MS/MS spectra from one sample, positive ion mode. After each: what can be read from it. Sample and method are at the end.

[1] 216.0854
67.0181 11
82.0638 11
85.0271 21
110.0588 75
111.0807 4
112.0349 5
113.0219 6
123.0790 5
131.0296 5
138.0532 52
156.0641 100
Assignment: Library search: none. Ranked ion formulas (unconfirmed): C9H14NO5+ (score 0.44, explains 79%). Precursor loses C2H4O2 to 156.0641. Small ions: 156.0641 C7H10NO3+, 113.0219 C5H5O3+, 110.0588 C6H8NO+, 85.0271 C4H5O2+, 82.0638 C5H8N+. Eluted at 1.1 min.

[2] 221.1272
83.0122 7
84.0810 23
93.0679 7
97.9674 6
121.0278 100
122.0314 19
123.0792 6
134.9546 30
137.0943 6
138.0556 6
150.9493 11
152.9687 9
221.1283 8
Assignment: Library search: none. Ranked ion formulas (unconfirmed): C12H17N2O2+ (score 0.13, explains 38%). Small ions: 83.0122 C4H3O2+. Eluted at 0.6 min.

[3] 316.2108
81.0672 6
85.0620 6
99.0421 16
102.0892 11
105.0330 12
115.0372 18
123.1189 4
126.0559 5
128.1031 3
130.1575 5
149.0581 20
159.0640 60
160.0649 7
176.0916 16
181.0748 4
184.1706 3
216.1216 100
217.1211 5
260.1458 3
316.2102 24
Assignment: [M+H]+ of C16H29NO5; best candidate, uncertain: COC(=O)CCC(=O)OCCN1C(C)(C)CC(O)CC1(C)C. Eluted at 1.5 min.
Assigned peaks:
- 316.2102 precursor
- 217.1211 C14H17O2+
- 216.1216 C10H18NO4+
- 159.0640 C7H11O4+
- 149.0581 C9H9O2+
- 130.1575 C8H20N+
- 115.0372 C5H7O3+
- 105.0330 C7H5O+
- 99.0421 C5H7O2+
Chance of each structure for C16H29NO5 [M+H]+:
- COC(=O)CCC(=O)OCCN1C(C)(C)CC(O)CC1(C)C, p=53%
- C=C(CC(=O)OC)OOCCN1C(C)(C)CC(O)CC1(C)C, p=6%
- COC(=O)CCC(=O)OCCN1C(C)(C)CCC(O)C1(C)C, p=3%
- other, p=38%

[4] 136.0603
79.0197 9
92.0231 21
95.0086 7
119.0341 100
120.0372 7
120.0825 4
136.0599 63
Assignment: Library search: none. No formula scored well. Small ions: 119.0341 C5H3N4+, 92.0231 C4H2N3+. Eluted at 0.3 min.

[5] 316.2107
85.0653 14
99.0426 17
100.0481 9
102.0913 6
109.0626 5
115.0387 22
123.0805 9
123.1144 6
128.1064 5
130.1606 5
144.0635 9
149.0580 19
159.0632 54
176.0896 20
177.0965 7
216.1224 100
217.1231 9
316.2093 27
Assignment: Composition C16H30NO5+; not identified further. Likely class: Fatty Acyls. This scan alone may not settle the call. Eluted at 1.5 min.
Assigned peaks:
- 316.2093 precursor
- 176.0896 C7H14NO4+
- 159.0632 C7H11O4+
- 149.0580 C9H9O2+
- 144.0635 C6H10NO3+
- 128.1064 C7H14NO+
- 115.0387 C5H7O3+
- 102.0913 C5H12NO+
- 99.0426 C5H7O2+

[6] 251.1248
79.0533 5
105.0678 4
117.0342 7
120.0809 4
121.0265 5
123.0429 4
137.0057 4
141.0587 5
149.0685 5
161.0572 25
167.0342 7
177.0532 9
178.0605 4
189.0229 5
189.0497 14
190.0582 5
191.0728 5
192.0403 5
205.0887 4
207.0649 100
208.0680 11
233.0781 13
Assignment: Composition C12H20NaO4+; not identified further. Another ion of the same compound would help confirm this. Much of the strong signal is not assigned to this ion. Eluted at 2.7 min.

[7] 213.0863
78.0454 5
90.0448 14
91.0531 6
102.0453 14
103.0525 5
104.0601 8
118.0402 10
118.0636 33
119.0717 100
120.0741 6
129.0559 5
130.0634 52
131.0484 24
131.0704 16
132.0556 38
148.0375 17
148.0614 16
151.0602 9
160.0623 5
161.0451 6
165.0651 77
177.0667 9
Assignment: Likely NC(CO)C(O)c1ccc([N+](=O)[O-])cc1 (C9H12N2O4, [M+H]+). Eluted at 0.5 min.
Assigned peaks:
- 165.0651 C8H9N2O2+
- 148.0614 C8H8N2O+•
- 148.0375 C8H6NO2+
- 119.0717 C8H9N+•
- 118.0636 C8H8N+
- 103.0525 C8H7+
- 102.0453 C8H6+•
- 91.0531 C7H7+ benzyl/tropylium
- 90.0448 C7H6+•
Chance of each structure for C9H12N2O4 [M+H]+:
- NC(CO)C(O)c1ccc([N+](=O)[O-])cc1, p=77%
- other, p=23%

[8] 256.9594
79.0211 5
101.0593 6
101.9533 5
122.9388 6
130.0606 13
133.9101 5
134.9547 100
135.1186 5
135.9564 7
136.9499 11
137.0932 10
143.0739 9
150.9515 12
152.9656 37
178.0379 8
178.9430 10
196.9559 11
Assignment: Likely inorganic or metal-containing ion. Eluted at 0.3 min.

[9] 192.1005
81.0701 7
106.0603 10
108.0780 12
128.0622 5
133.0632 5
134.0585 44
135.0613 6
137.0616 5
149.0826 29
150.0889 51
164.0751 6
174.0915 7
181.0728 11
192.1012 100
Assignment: Tentative composition C11H14NO2+. This scan alone may not settle the call. Eluted at 2.4 min.

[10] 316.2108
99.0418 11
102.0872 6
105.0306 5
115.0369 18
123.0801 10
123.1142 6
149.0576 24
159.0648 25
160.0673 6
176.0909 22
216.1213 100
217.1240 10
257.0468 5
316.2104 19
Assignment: [M+H]+ of C16H29NO5; best candidate, uncertain: COC(=O)CCC(=O)OCCN1C(C)(C)CC(O)CC1(C)C. Likely class: Fatty Acyls. This scan alone may not settle the call. Eluted at 1.3 min.
Assigned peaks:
- 316.2104 precursor
- 216.1213 C10H18NO4+
- 176.0909 C7H14NO4+
- 149.0576 C9H9O2+
- 115.0369 C5H7O3+
Chance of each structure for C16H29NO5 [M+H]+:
- COC(=O)CCC(=O)OCCN1C(C)(C)CC(O)CC1(C)C, p=67%
- C=C(CC(=O)OC)OOCCN1C(C)(C)CC(O)CC1(C)C, p=3%
- other, p=30%

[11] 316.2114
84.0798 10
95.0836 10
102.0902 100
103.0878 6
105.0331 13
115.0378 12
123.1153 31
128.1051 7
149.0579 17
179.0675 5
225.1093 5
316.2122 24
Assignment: Ion C16H30NO5+, likely [M+H]+ of C16H29NO5; structure open. Likely class: Fatty Acyls. Eluted at 2.3 min.
Assigned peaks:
- 316.2122 precursor
- 149.0579 C9H9O2+
- 128.1051 C7H14NO+
- 123.1153 C9H15+
- 115.0378 C5H7O3+
- 105.0331 C7H5O+
- 102.0902 C5H12NO+
- 84.0798 C5H10N+
Chance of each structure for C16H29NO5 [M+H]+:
- COC(=O)CCC(=O)OCCN1C(C)(C)CC(O)CC1(C)C, p=21%
- COC(=O)CCC(=O)OC1CC(C)(C)N(CCO)C(C)(C)C1 (in silico), p=6%
- other, p=73%

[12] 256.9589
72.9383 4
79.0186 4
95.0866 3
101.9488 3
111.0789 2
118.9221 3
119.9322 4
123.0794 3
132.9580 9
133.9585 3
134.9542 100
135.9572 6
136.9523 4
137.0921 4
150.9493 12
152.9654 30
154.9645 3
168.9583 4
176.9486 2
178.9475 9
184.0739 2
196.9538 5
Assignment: Likely inorganic or metal-containing ion. Eluted at 0.3 min.

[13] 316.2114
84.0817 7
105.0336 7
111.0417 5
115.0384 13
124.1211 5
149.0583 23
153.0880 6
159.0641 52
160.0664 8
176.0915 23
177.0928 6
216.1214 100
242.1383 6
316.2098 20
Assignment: [M+H]+ of C16H29NO5; best candidate, uncertain: COC(=O)CCC(=O)OCCN1C(C)(C)CC(O)CC1(C)C. Eluted at 1.4 min.
Assigned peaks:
- 316.2098 precursor
- 216.1214 C10H18NO4+
- 159.0641 C7H11O4+
- 149.0583 C9H9O2+
- 115.0384 C5H7O3+
Chance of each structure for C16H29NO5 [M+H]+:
- COC(=O)CCC(=O)OCCN1C(C)(C)CC(O)CC1(C)C, p=51%
- C=C(CC(=O)OC)OOCCN1C(C)(C)CC(O)CC1(C)C, p=6%
- COC(=O)CCC(=O)OCCN1C(C)(C)CCC(O)C1(C)C, p=3%
- other, p=40%

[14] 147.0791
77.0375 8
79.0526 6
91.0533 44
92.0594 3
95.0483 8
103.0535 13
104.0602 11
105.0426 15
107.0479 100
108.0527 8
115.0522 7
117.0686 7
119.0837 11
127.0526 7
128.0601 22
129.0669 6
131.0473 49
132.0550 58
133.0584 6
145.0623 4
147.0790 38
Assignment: Ion C10H11O+, likely [M+H]+ of C10H10O; structure open. Eluted at 2.5 min.
Assigned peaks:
- 147.0790 precursor
- 132.0550 C9H8O+•
- 131.0473 C9H7O+
- 128.0601 C10H8+•
- 119.0837 C9H11+
- 117.0686 C9H9+
- 115.0522 C9H7+
- 107.0479 C7H7O+
- 104.0602 C8H8+•
- 103.0535 C8H7+
- 95.0483 C6H7O+
- 91.0533 C7H7+
- 79.0526 C6H7+
- 77.0375 C6H5+
Chance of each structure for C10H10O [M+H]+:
- 4-Phenyl-3-buten-2-one, CC(=O)C=Cc1ccccc1, p=13%
- other, p=87%

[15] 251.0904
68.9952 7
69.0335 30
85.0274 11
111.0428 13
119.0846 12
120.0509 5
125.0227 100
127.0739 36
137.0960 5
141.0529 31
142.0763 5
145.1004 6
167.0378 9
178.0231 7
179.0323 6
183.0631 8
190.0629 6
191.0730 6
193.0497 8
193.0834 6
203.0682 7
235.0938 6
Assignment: Tentative composition C13H15O5+. Eluted at 2.9 min.
Assigned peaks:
- 203.0682 C12H11O3+
- 193.0834 C11H13O3+
- 183.0631 C9H11O4+
- 179.0323 C9H7O4+
- 145.1004 C11H13+
- 141.0529 C7H9O3+
- 127.0739 C7H11O2+
- 125.0227 C6H5O3+
- 119.0846 C9H11+
- 111.0428 C6H7O2+
- 85.0274 C4H5O2+
- 69.0335 C4H5O+

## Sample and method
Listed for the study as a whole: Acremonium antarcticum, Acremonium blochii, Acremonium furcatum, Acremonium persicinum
Mass spectrometer: impact HD
Preparation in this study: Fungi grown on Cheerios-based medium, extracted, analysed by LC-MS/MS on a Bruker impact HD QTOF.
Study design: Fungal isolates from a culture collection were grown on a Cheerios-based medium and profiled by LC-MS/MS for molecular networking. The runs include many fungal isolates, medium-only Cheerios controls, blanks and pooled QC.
Method: LC-MS/MS, Bruker impact HD
Medium: Cheerios-based medium
Project: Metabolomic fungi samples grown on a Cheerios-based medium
Keywords: Metabolomic, fungi, Microbes, Cheerios
Repository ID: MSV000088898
